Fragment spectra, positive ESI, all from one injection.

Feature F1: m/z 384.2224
117.0542 : 100 [C5H9O3+]
384.2173 : 50 [C16H34NO9+ (precursor)]
352.1210 : 20
366.1436 : 10
161.0813 : 9
334.1247 : 6
366.1873 : 6
324.1378 : 5
292.1165 : 5
306.1308 : 4
325.1140 : 4
338.1570 : 4
367.1331 : 4
310.1092 : 3
Call: Tentatively CCOC(=O)CCOCCOCCOCCOCCOCC(=O)OC (C16H30O9, [M+NH4]+). Class: Carboxylic acids and derivatives. This scan alone may not settle the call. Estimated probability 0.60. It comes off at 258 s.
Structure candidates for C16H30O9 [M+NH4]+, most likely first: CCOC(=O)CCOCCOCCOCCOCCOCC(=O)OC: 0.60; something else: 0.40

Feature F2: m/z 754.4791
133.0853 : 100 [C6H13O3+]
89.0590 : 77 [C4H9O2+]
177.1114 : 22 [C8H17O4+]
87.0435 : 12 [C4H7O2+]
101.0595 : 12 [C5H9O2+]
107.0699 : 10 [C4H11O3+]
145.0854 : 8 [C7H13O3+]
131.0702 : 5 [C6H11O3+]
184.0726 : 4
671.6233 : 4
340.9954 : 3
644.7338 : 3
659.0280 : 3
293.2388 : 3
Call: Tentatively OCCCOCCOCCOCCOCCOCCOCCOCCOCCOCCOCCOCCOCCOCCOCCOCCO or a related isomer (C33H68O17, [M+NH4]+). Estimated probability 0.51. It comes off at 253 s.
Structure candidates for C33H68O17 [M+NH4]+, most likely first: COCCOCCOCCOCCOCCOCCOCCOCCOCCOCCOCCOCCOCCOCCOCCOCCO: 0.30; OCCCOCCOCCOCCOCCOCCOCCOCCOCCOCCOCCOCCOCCOCCOCCOCCO: 0.04; something else: 0.66

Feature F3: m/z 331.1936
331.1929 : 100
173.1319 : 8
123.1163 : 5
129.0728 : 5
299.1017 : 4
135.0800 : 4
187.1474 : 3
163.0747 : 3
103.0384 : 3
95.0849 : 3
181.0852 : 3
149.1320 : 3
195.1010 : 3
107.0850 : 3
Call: Tentative formulas, best first: C17H31O4S+ 0.64. If right, neutral C17H30O4S, [M+H]+. If C17H31O4S+: peaks explained: 195.1010 C11H15O3+, 187.1474 C14H19+, 181.0852 C10H13O3+, 173.1319 C13H17+, 163.0747 C10H11O2+, 149.1320 C11H17+, 135.0800 C9H11O+, 129.0728 C7H13S+, 123.1163 C9H15+, 107.0850 C8H11+, 103.0384 C4H7O3+, 95.0849 C7H11+. It comes off at 256 s.

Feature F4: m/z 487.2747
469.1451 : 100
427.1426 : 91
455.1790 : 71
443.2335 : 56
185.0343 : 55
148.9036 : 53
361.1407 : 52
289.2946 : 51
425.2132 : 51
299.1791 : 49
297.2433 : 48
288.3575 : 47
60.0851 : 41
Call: The ion is C21H43O12+. This scan alone may not settle the call. It comes off at 260 s.

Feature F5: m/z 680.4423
89.0591 : 100 [C4H9O2+]
133.0852 : 91 [C6H13O3+]
177.1113 : 19 [C8H17O4+]
87.0434 : 14 [C4H7O2+]
107.0695 : 7 [C4H11O3+]
131.0697 : 6 [C6H11O3+]
175.0959 : 4 [C8H15O4+]
130.0858 : 4
216.1028 : 2
468.7868 : 2
361.1697 : 2
99.0491 : 2
116.0698 : 2
226.1874 : 2
Call: Likely formula C30H62O15 ([M+NH4]+, ion C30H66NO15+). Class: Organooxygen compounds. Estimated probability 0.87. It comes off at 257 s.
Structure candidates for C30H62O15 [M+NH4]+, most likely first: CCOCCOCCOCCOCCOCCOCCOCCOCCOCCOCCOCCOCCOCCOCCO: 0.43; OCCOCCOCCOCCOCCOCCOCCCCOCCOCCOCCOCCOCCOCCOCCO: 0.17; something else: 0.40

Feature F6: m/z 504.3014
117.0541 : 100 [C5H9O3+]
133.0854 : 30 [C6H13O3+ (*CCOCCOCCO)]
89.0592 : 27 [C4H9O2+ (*CCOCCO)]
161.0803 : 13 [C7H13O4+]
177.1116 : 7 [C8H17O4+ (*CCOCCOCCOCCO)]
87.0435 : 6 [C4H7O2+]
59.0488 : 4
131.0697 : 3
107.0699 : 2
Call: Likely COC(=O)COCCOCCOCCOCCOCCOCCOCCOCCOCCO (C21H42O12, [M+NH4]+). Class: Carboxylic acids and derivatives. Estimated probability 0.79. It comes off at 259 s.
Structure candidates for C21H42O12 [M+NH4]+, most likely first: COC(=O)COCCOCCOCCOCCOCCOCCOCCOCCOCCO: 0.79; something else: 0.21

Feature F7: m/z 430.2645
99.0435 : 100 [C5H7O2+]
131.0697 : 44 [C6H11O3+]
87.0435 : 44 [C4H7O2+]
133.0854 : 34 [C6H13O3+]
89.0592 : 30 [C4H9O2+]
117.0541 : 18 [C5H9O3+]
161.0799 : 12 [C7H13O4+]
175.0955 : 12 [C8H15O4+]
177.1115 : 8 [C8H17O4+]
73.0279 : 5 [C3H5O2+]
205.1057 : 4
412.2656 : 4
107.0693 : 3
394.2556 : 2
Call: Tentatively COC(=O)CCOCCOCCOCCOCCOCCOCCOCCO or a related isomer (C18H36O10, [M+NH4]+). Estimated probability 0.51. It comes off at 254 s.
Structure candidates for C18H36O10 [M+NH4]+, most likely first: COC(=O)CCOCCOCCOCCOCCOCCOCCOCCO: 0.27; something else: 0.73

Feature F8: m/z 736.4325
133.0853 : 100 [C6H13O3+]
89.0592 : 92 [C4H9O2+]
87.0435 : 35 [C4H7O2+]
155.0697 : 24 [C8H11O3+]
99.0434 : 23 [C5H7O2+]
177.1114 : 19 [C8H17O4+]
111.0434 : 17 [C6H7O2+]
131.0694 : 11 [C6H11O3+]
173.0801 : 9 [C8H13O4+]
69.0330 : 9 [C4H5O+]
107.0697 : 9 [C4H11O3+]
125.0591 : 8 [C7H9O2+]
184.0724 : 6
129.0543 : 6 [C6H9O3+]
Call: Likely formula C32H62O17 ([M+NH4]+, ion C32H66NO17+). Estimated probability 0.87. It comes off at 262 s.
Structure candidates for C32H62O17 [M+NH4]+, most likely first: OCCOCCOCCOCCOCCOCCOCCOC1COC2C(OCCOCCOCCOCCOCCOCCO)COC12 (in silico): 0.12; something else: 0.88

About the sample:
Source given for the study: environmental samples
Instrument: LTQ Orbitrap Elite
Method: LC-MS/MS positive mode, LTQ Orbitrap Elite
Site: Border Field
Material: seawater or river water
Latitude and longitude as deposited: 32.54 N, 117.13 W
Extract: PPL solid-phase extraction
Setting: surf zone
Data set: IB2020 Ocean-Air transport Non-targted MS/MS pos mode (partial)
